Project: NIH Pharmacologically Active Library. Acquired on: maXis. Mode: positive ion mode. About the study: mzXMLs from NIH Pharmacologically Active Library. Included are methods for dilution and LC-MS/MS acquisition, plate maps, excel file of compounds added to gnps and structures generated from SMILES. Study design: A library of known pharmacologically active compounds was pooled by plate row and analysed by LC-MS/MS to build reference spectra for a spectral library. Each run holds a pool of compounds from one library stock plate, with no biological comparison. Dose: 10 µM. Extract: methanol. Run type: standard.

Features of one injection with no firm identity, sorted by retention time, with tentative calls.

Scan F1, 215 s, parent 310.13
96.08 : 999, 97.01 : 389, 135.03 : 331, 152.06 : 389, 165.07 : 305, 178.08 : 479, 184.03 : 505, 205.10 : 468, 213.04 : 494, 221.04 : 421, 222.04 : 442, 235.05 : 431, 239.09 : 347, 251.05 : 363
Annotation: Tentatively Ketotifen, CN1CCC(=C2c3ccccc3CC(=O)c3sccc32)CC1 (C19H19NOS, [M+H]+).
Structure candidates for C19H19NOS [M+H]+, most likely first: Ketotifen, CN1CCC(=C2c3ccccc3CC(=O)c3sccc32)CC1, p=0.61 | not listed, p=0.39

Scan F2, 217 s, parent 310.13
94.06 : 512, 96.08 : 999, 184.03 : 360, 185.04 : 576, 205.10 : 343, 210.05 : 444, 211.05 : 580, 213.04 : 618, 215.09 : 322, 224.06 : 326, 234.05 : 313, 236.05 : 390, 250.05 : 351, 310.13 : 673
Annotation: Tentatively Ketotifen, CN1CCC(=C2c3ccccc3CC(=O)c3sccc32)CC1 (C19H19NOS, [M+H]+).
Structure candidates for C19H19NOS [M+H]+, most likely first: Ketotifen, CN1CCC(=C2c3ccccc3CC(=O)c3sccc32)CC1, p=0.61 | CN1CCC(c2c3ccccc3cc(=O)c3sccc23)CC1, p=0.10 | not listed, p=0.29

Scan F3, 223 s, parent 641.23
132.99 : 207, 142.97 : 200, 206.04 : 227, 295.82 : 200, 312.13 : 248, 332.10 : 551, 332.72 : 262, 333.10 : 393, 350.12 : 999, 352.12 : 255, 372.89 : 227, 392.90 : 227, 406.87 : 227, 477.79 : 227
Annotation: Best ion formula, uncertain: C38H38N2NaO2S2+. Another ion of the same compound would help confirm this.

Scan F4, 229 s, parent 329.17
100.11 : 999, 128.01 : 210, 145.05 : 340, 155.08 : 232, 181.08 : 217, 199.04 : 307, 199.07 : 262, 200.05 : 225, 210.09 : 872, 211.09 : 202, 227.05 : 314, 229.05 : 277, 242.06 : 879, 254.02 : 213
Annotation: Tentatively Levomepromazine, COc1ccc2c(c1)N(CC(C)CN(C)C)c1ccccc1S2 (C19H24N2OS, [M+H]+).
Structure candidates for C19H24N2OS [M+H]+, most likely first: Levomepromazine, COc1ccc2c(c1)N(CC(C)CN(C)C)c1ccccc1S2, p=0.61 | COc1ccc2c(c1)Sc1ccccc1N2CC(C)CN(C)C, p=0.06 | not listed, p=0.33

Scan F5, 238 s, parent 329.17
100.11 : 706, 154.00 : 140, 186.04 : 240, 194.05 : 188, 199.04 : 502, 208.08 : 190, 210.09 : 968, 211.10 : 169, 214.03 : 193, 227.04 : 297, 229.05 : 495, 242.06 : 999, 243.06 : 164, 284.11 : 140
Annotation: Tentatively Levomepromazine, COc1ccc2c(c1)N(CC(C)CN(C)C)c1ccccc1S2 (C19H24N2OS, [M+H]+). Likely class: Benzothiazines.
Structure candidates for C19H24N2OS [M+H]+, most likely first: Levomepromazine, COc1ccc2c(c1)N(CC(C)CN(C)C)c1ccccc1S2, p=0.61 | 4-(2-methoxyphenothiazin-10-yl)-2,3-dimethylbutan-2-amine, COc1ccc2c(c1)N(CC(C)C(C)(C)N)c1ccccc1S2, p=0.04 | not listed, p=0.35

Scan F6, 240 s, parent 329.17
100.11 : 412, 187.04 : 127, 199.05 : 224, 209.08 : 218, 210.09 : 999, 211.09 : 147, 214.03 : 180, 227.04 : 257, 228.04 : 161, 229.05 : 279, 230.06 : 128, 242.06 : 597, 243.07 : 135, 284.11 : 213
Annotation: Tentatively Levomepromazine, COc1ccc2c(c1)N(CC(C)CN(C)C)c1ccccc1S2 (C19H24N2OS, [M+H]+).
Structure candidates for C19H24N2OS [M+H]+, most likely first: Levomepromazine, COc1ccc2c(c1)N(CC(C)CN(C)C)c1ccccc1S2, p=0.61 | 4-(2-methoxyphenothiazin-10-yl)-2,3-dimethylbutan-2-amine, COc1ccc2c(c1)N(CC(C)C(C)(C)N)c1ccccc1S2, p=0.03 | COc1ccc2c(c1)N(CCCCN(C)C)c1ccccc1S2 (in silico), p=0.03 | not listed, p=0.33

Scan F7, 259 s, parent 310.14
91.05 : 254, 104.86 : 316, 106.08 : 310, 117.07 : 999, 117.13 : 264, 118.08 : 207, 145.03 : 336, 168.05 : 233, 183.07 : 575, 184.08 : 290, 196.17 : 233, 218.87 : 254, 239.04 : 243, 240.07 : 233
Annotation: Tentatively Fluoxetine, CNCCC(Oc1ccc(C(F)(F)F)cc1)c1ccccc1 (C17H18F3NO, [M+H]+).

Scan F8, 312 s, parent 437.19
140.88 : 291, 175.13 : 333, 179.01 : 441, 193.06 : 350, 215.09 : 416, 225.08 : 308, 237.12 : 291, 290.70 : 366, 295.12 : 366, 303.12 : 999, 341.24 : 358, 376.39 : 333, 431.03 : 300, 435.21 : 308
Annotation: Best ion formula, uncertain: C24H30NaO6+. Another ion of the same compound would help confirm this.

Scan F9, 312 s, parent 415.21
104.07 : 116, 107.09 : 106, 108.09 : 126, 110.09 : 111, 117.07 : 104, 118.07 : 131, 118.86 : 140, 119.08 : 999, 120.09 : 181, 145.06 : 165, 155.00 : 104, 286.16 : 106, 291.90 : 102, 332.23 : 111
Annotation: Best ion formula, uncertain: C24H31O6+.

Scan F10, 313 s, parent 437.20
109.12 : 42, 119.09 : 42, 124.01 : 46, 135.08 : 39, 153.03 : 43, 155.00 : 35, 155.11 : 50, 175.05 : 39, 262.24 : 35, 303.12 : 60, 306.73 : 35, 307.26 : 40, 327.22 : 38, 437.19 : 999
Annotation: Best ion formula, uncertain: C24H30NaO6+.

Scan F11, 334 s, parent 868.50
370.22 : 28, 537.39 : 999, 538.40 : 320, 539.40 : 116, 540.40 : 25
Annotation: Best ion formula, uncertain: C45H74NO15+. A better scan would help confirm this.

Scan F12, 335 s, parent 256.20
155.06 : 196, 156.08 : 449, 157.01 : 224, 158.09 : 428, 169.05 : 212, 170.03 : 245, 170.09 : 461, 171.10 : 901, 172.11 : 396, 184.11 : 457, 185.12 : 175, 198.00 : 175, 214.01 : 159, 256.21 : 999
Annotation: Best ion formula, uncertain: C18H26N+.

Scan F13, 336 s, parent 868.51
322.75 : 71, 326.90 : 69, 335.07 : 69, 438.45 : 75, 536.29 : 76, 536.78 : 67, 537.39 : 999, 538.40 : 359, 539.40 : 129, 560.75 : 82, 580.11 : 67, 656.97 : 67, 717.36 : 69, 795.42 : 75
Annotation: Best ion formula, uncertain: C45H74NO15+. A better scan would help confirm this.

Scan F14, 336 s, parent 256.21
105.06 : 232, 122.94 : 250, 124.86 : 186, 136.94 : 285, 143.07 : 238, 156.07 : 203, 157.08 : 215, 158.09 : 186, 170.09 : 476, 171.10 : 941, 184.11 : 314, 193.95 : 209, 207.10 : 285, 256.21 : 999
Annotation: Best ion formula, uncertain: C18H26N+. A better scan would help confirm this.

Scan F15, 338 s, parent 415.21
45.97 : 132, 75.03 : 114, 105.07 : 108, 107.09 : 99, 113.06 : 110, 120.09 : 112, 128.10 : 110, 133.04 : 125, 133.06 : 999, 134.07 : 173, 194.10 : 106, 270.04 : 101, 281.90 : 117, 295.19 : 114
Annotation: Best ion formula, uncertain: C24H31O6+. A better scan would help confirm this.

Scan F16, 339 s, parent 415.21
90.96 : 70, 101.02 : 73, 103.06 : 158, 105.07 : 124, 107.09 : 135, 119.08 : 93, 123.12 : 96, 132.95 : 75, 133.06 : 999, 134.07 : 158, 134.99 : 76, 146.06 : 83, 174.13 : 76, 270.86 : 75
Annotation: Best ion formula, uncertain: C24H31O6+. A better scan would help confirm this.

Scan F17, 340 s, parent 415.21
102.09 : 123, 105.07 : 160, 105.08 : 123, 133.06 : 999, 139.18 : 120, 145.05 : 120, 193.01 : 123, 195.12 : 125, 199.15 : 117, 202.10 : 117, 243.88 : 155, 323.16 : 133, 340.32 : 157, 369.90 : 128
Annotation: Best ion formula, uncertain: C24H31O6+.

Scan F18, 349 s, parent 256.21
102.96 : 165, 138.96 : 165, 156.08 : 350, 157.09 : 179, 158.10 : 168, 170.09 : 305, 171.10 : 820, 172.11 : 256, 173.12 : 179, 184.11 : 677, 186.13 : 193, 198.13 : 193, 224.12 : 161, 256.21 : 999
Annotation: Best ion formula, uncertain: C18H26N+.
Structure candidates for C18H25N [M+H]+, most likely first: 3,5-diethyl-1-phenyl-2-propyl-2H-pyridine, CCCC1C(CC)=CC(CC)=CN1c1ccccc1, p=0.14 | not listed, p=0.86

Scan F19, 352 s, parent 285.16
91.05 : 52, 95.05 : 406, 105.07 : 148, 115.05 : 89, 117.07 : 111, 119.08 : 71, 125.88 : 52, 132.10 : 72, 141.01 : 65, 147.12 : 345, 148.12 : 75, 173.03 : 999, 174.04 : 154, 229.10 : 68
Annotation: Likely formula C15H25O3P ([M+H]+, ion C15H26O3P+). Likely class: Benzene and substituted derivatives. A better scan would help confirm this.

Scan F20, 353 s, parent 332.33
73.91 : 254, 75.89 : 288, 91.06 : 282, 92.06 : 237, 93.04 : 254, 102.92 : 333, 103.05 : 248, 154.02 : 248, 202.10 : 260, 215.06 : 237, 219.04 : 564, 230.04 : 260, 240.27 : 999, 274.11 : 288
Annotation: Tentatively Benzyl-dimethyl-tetradecylammonium, CCCCCCCCCCCCCC[N+](C)(C)Cc1ccccc1 or a related isomer (C23H42N, [M]+).

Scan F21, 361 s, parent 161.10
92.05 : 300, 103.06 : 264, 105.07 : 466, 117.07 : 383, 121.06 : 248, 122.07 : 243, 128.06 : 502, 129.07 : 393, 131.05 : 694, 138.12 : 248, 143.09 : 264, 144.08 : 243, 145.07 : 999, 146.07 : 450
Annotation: Best ion formula, uncertain: C11H13O+. A better scan would help confirm this.

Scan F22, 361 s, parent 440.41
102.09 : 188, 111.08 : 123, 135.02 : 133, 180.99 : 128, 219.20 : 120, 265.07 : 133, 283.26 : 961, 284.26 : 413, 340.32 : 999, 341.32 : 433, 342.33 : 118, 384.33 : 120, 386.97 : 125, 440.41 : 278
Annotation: Likely formula C27H53NO3 ([M+H]+, ion C27H54NO3+). A better scan would help confirm this.
Structure candidates for C27H53NO3 [M+H]+, most likely first: CCCCCCCCCCCCCCCC(=O)OCCN1C(C)(C)CC(O)CC1(C)C (in silico), p=0.16 | not listed, p=0.84

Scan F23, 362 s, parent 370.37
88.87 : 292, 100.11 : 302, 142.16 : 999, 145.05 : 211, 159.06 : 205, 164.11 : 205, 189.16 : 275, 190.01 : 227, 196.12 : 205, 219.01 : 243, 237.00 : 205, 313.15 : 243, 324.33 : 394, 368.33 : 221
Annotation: Best ion formula, uncertain: C23H48NO2+.

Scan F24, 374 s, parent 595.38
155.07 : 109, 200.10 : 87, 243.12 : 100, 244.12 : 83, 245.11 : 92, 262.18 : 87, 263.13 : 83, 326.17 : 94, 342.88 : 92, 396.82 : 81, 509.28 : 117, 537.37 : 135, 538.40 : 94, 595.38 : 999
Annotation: Best ion formula, uncertain: C33H55O9+. A better scan would help confirm this.

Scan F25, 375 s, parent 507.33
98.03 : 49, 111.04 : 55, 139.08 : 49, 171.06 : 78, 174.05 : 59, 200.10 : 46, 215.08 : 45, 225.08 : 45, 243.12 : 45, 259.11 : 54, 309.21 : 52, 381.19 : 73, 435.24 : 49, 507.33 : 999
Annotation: Best ion formula, uncertain: C29H47O7+. A better scan would help confirm this.

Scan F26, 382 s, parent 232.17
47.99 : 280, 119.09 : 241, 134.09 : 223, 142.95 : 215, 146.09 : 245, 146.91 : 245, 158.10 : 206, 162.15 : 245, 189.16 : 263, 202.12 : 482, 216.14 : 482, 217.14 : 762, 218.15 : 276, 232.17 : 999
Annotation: Best ion formula, uncertain: C15H22NO+.

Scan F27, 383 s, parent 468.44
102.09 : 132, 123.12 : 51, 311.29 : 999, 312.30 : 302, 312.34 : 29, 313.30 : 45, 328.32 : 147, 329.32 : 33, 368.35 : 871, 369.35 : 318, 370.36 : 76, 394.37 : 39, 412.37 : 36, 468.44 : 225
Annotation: Tentatively CCCCCCCCCCCCCCCCCC(=O)OCCN1C(C)(C)CC(O)CC1(C)C or a related isomer (C29H57NO3, [M+H]+). Likely class: Fatty Acyls.
Structure candidates for C29H57NO3 [M+H]+, most likely first: CCCCCCCCCCCCCCCCCC(=O)OCCN1C(C)(C)CC(O)CC1(C)C, p=0.62 | not listed, p=0.38

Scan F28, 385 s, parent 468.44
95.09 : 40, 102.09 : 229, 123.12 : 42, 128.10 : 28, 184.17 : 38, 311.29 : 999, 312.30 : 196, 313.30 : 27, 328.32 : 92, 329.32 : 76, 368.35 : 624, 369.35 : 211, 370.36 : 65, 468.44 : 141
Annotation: Tentatively CCCCCCCCCCCCCCCCCC(=O)OCCN1C(C)(C)CC(O)CC1(C)C or a related isomer (C29H57NO3, [M+H]+).
Structure candidates for C29H57NO3 [M+H]+, most likely first: CCCCCCCCCCCCCCCCCC(=O)OCCN1C(C)(C)CC(O)CC1(C)C, p=0.67 | not listed, p=0.33

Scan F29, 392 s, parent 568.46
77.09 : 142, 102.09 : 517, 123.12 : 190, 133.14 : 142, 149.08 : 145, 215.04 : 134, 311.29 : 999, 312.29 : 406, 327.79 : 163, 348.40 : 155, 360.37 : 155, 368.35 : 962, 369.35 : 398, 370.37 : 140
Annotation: Best ion formula, uncertain: C33H62NO6+.
